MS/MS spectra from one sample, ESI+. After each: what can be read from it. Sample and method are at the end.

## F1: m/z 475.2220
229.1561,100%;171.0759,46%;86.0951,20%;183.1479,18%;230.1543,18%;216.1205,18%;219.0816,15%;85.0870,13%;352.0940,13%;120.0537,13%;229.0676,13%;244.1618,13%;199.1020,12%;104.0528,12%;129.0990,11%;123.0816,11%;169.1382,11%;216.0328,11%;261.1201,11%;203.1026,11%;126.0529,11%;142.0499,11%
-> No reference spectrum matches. No confident formula. Fragments with one fitting formula: 142.0499 C6H8NO3+, 123.0816 C8H11O+. tR 203 s.

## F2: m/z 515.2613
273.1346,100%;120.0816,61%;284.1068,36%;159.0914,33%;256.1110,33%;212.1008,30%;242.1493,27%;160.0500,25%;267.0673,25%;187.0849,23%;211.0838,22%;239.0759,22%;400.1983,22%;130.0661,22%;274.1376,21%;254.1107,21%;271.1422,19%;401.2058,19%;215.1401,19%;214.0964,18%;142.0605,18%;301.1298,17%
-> Ion formula probably C25H35N6O6+. Confidence 0.53. tR 216 s.
Peaks: 400.1983 C20H26N5O4+ | 301.1298 C15H17N4O3+ | 256.1110 C19H14N+ | 254.1107 C6H16N5O6+ | 242.1493 C11H20N3O3+ | 239.0759 C9H11N4O4+ | 215.1401 C10H19N2O3+ | 160.0500 C8H6N3O+ | 159.0914 C10H11N2+ | 142.0605 C5H8N3O2+ | 130.0661 C9H8N+ | 120.0816 C8H10N+

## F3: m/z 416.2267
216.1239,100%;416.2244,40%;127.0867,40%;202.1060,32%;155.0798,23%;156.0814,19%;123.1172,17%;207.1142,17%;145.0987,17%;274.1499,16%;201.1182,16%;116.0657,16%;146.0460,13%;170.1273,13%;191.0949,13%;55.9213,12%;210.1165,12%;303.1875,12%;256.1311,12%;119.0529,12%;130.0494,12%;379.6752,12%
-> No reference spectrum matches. No confident formula. Fragments with one fitting formula: 156.0814 C11H10N+, 123.1172 C9H15+. tR 198 s.

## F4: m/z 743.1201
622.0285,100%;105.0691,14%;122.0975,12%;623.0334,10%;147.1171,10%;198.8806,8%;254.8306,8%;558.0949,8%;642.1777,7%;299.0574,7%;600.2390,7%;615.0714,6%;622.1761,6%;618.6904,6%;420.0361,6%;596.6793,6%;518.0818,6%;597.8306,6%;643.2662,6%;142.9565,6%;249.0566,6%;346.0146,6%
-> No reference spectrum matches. No confident formula. Fragments with one fitting formula: 147.1171 C11H15+, 122.0975 C8H12N+. tR 61 s.

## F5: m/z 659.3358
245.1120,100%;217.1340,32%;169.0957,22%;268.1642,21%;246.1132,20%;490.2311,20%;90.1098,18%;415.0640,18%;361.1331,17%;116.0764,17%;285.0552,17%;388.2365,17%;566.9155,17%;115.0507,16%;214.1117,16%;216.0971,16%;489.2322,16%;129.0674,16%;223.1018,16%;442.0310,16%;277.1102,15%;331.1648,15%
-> Ion formula probably C27H47N8O11+. The call may need more than this one scan. Confidence 0.53. tR 207 s.
Peaks: 217.1340 C13H17N2O+ | 216.0971 C8H14N3O4+ | 115.0507 C4H7N2O2+

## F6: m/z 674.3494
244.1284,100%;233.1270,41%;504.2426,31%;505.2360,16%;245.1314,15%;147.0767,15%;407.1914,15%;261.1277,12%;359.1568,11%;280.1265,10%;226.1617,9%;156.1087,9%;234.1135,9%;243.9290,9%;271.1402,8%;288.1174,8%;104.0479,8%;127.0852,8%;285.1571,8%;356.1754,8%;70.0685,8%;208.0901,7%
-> Ion formula probably C32H48N7O9+. Confidence 0.57. tR 185 s.
Peaks: 505.2360 C29H33N2O6+ | 285.1571 C12H21N4O4+ | 280.1265 C8H18N5O6+ | 261.1277 C19H17O+ | 244.1284 C10H18N3O4+ | 234.1135 C13H16NO3+ | 147.0767 C5H11N2O3+
Candidates for C32H47N7O9 [M+H]+, with the chance of each: CC(N)C(=O)NC(C(=O)N1CCCC1C(=O)NC(Cc1ccc(O)cc1)C(=O)N1CCCC1C(=O)NC(CCC(N)=O)C(=O)O)C(C)C, p=0.29 | something else, p=0.71

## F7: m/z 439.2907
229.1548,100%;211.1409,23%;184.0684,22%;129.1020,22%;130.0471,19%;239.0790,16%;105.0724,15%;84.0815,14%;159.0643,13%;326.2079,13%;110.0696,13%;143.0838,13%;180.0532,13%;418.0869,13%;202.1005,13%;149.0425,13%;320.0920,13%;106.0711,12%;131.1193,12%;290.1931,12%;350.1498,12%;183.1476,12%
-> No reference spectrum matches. No confident formula. Fragments with one fitting formula: 84.0815 C5H10N+. tR 211 s.

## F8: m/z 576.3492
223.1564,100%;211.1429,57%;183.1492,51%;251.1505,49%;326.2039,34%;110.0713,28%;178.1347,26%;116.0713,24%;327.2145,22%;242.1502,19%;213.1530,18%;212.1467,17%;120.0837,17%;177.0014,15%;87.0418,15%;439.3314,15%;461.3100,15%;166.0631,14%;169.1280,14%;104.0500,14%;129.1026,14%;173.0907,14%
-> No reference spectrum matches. No confident formula. Fragments with one fitting formula: 116.0713 C5H10NO2+, 104.0500 C7H6N+. tR 211 s.

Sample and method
Study organism: Homo sapiens
Acquired on: maXis
Preparation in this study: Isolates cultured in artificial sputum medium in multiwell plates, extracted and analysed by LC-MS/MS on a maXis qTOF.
Material: culture
Medium: artificial sputum medium
Data set: CF Strains ASM Media
Keywords: Cystic Fibrosis, isolates, pathogen
